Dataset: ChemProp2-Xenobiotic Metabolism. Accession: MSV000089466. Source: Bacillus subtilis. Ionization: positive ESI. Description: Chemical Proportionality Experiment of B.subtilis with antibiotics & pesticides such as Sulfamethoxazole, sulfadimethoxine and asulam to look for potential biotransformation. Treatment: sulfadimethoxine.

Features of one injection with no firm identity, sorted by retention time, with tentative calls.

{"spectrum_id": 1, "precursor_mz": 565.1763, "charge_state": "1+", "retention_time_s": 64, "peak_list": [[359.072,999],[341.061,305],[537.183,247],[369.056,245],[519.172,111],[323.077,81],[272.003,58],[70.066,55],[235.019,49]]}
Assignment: Mass differences fit CO to 537.183, CH2O2 to 519.172. No confident formula. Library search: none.

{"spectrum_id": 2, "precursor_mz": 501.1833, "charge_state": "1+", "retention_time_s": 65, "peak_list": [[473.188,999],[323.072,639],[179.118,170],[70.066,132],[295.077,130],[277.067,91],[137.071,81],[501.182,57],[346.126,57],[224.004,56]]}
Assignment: Fragments with one fitting formula: 137.071 C7H9N2O+, 70.066 C4H8N+. Formula candidates: C29H26FN2O5+ 0.09. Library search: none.

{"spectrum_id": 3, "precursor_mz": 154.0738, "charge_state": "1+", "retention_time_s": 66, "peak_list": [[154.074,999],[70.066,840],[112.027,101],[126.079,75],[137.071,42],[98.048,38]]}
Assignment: Mass differences fit C3H6 to 112.027. Fragments with one fitting formula: 137.071 C7H9N2O+. No confident formula. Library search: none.

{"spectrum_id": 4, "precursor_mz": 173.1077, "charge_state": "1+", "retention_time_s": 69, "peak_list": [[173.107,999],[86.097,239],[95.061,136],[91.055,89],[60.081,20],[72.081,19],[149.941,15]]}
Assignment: The ion is C11H13N2+.

{"spectrum_id": 5, "precursor_mz": 153.1387, "charge_state": "1+", "retention_time_s": 69, "peak_list": [[153.139,999,"C9H17N2+ (precursor)"],[135.092,585],[124.112,455,"C8H14N+"],[125.071,417],[97.076,317,"C5H9N2+"],[126.128,262,"C8H16N+"],[70.066,219,"C4H8N+"],[111.092,184,"C6H11N2+"],[123.092,110,"C7H11N2+"],[84.081,67,"C5H10N+"]]}
Assignment: The ion is C9H17N2+.

{"spectrum_id": 6, "precursor_mz": 201.1027, "charge_state": "1+", "retention_time_s": 69, "peak_list": [[201.102,999,"C12H13N2O+ (precursor)"],[86.097,247],[183.092,162,"C12H11N2+"],[156.102,108],[123.056,105,"C6H7N2O+"],[144.081,73,"C10H10N+"],[159.092,60,"C10H11N2+"],[91.055,24,"C7H7+"],[86.060,21,"C4H8NO+"],[173.071,20,"C10H9N2O+"]]}
Assignment: The ion is C12H13N2O+.

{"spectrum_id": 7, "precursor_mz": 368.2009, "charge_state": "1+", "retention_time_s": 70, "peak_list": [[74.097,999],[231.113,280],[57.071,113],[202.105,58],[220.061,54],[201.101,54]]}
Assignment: Fragments with one fitting formula: 74.097 C4H12N+. Formula candidates: C18H30N3O3S+ 0.21. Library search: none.

{"spectrum_id": 8, "precursor_mz": 327.1335, "charge_state": "1+", "retention_time_s": 71, "peak_list": [[136.076,999,"C8H10NO+"],[107.050,439,"C7H7O+"],[221.092,125,"C11H13N2O3+"],[327.136,78,"C18H19N2O4+ (precursor)"],[299.139,77,"C17H19N2O3+"],[254.117,68,"C16H16NO2+"],[114.043,59],[89.060,45],[119.049,40,"C8H7O+"]]}
Assignment: Likely O=C1NC(Cc2ccc(O)cc2)C(=O)NC1Cc1ccc(O)cc1 or a close isomer (C18H18N2O4, [M+H]+). Class: Carboxylic acids and derivatives.
Candidates for C18H18N2O4 [M+H]+, with the chance of each: 0.79 O=C1NC(Cc2ccc(O)cc2)C(=O)NC1Cc1ccc(O)cc1 | 0.21 none of these

{"spectrum_id": 9, "precursor_mz": 309.1343, "charge_state": "1+", "retention_time_s": 73, "peak_list": [[136.087,999,"C7H10N3+"],[309.133,348,"C17H17N4O2+ (precursor)"],[146.060,156,"C9H8NO+"],[137.071,126,"C7H9N2O+"],[303.317,98],[119.061,95,"C7H7N2+"],[160.132,67],[132.046,66,"C8H6NO+"],[80.948,59],[91.876,58]]}
Assignment: C17H17N4O2+; most likely C17H16N4O2 as [M+H]+. No structure assigned.

{"spectrum_id": 10, "precursor_mz": 296.1005, "charge_state": "1+", "retention_time_s": 74, "peak_list": [[227.082,999,"C13H11N2O2+"],[70.066,656,"C4H8N+"],[150.092,581,"C9H12NO+"],[201.103,572,"C12H13N2O+"],[296.100,500,"C14H15N3NaO3+ (precursor)"],[199.087,498,"C12H11N2O+"],[74.097,315],[158.060,215,"C10H8NO+"],[248.111,187],[86.097,100]]}
Assignment: C14H15N3NaO3+; most likely C14H15N3O3 as [M+Na]+. No structure assigned. This ion alone may not settle the call.

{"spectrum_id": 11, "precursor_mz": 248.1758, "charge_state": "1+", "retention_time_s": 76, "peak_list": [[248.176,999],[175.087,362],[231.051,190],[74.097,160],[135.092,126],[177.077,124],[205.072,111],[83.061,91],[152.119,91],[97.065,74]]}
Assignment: Fragments with one fitting formula: 152.119 C8H14N3+, 135.092 C8H11N2+, 97.065 C6H9O+. No confident formula. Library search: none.

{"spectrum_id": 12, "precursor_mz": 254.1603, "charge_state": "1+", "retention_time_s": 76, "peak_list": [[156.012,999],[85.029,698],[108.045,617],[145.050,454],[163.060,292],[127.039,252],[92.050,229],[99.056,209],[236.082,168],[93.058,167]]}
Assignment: The ion is C10H24NO6+.

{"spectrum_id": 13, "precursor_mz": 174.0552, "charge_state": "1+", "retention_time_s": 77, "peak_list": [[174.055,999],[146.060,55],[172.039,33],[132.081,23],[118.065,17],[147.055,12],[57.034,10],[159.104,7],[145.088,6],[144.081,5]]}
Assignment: Tentative composition C10H8NO2+.

{"spectrum_id": 14, "precursor_mz": 323.1511, "charge_state": "1+", "retention_time_s": 78, "peak_list": [[323.150,999,"C18H19N4O2+ (precursor)"],[171.092,276,"C11H11N2+"],[198.102,269,"C12H12N3+"],[217.109,187,"C11H13N4O+"],[245.103,150,"C12H13N4O2+"],[91.054,141,"C7H7+"],[144.081,134,"C10H10N+"],[70.066,134,"C4H8N+"],[226.098,127,"C13H12N3O+"],[157.076,111,"C10H9N2+"]]}
Assignment: Tentative composition C18H19N4O2+.

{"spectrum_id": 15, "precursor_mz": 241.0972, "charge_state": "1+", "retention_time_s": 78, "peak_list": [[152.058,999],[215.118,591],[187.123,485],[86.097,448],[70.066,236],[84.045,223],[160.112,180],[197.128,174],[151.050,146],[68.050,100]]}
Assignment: Tentative composition C14H13N2O2+. This ion alone may not settle the call.
